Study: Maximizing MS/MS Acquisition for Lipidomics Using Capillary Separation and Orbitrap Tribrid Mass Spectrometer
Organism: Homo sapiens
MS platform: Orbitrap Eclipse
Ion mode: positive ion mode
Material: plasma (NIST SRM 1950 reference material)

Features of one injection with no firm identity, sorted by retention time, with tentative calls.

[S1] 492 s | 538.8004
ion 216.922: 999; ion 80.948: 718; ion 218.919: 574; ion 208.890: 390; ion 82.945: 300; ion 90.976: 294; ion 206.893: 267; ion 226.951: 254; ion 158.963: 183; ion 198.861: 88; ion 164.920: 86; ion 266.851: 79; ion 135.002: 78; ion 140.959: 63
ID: Likely inorganic or metal-containing ion.

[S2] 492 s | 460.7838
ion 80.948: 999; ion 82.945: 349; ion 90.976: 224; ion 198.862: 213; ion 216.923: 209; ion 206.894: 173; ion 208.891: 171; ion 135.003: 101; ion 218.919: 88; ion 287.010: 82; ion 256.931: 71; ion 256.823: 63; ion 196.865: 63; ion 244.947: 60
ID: Likely inorganic or metal-containing ion.

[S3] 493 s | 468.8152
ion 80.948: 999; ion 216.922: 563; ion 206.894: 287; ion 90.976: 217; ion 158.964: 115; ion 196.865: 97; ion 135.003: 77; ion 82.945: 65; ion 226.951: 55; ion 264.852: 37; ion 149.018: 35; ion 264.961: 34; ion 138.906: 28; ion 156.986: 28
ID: Likely inorganic or metal-containing ion.

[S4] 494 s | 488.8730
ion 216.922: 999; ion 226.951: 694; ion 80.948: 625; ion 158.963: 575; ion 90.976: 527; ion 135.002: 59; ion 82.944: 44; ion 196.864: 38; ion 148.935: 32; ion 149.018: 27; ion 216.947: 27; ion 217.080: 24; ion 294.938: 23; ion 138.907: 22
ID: Likely inorganic or metal-containing ion.

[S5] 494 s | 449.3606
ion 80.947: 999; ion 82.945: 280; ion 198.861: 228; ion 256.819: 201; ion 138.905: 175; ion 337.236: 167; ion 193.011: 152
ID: The ion is C26H50NaO4+. Another ion of the same compound would help confirm this. Much of the strong signal is not assigned to this ion.

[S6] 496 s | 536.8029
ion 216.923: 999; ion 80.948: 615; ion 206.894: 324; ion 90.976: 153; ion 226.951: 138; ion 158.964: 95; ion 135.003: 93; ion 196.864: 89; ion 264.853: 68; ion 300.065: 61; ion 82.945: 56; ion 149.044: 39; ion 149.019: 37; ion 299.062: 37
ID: Likely inorganic or metal-containing ion.

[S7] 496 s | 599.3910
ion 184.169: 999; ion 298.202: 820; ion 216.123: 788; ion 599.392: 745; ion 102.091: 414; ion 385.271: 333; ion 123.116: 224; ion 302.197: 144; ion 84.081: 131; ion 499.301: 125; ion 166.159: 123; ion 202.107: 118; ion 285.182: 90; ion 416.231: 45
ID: Fragments with one fitting formula: 166.159 C11H20N+, 123.116 C9H15+, 102.091 C5H12NO+, 84.081 C5H10N+.

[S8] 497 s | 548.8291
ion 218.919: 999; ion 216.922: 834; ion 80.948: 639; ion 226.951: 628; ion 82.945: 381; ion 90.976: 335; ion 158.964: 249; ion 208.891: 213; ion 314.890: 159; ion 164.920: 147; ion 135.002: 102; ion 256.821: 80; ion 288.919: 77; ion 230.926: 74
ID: Likely inorganic or metal-containing ion.
